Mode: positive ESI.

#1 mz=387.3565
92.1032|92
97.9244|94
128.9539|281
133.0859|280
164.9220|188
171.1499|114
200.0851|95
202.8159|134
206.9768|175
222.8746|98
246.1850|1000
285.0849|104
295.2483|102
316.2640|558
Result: Fragments with one fitting formula: 171.1499 C9H19N2O+, 133.0859 C6H13O3+. Commonly read as 133.0859 (polyethylene glycol unit), though other structures fit. No formula scored well. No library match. Observed at 2026 s.

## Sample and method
Organism or sample type: Homo sapiens
Acquired on: LTQ Orbitrap Velos
This injection: method: lipidomics, positive mode; treatment: MERS-CoV expressing RFP infection; material: Calu-3 2B4 cells; time: 0 hours
Study: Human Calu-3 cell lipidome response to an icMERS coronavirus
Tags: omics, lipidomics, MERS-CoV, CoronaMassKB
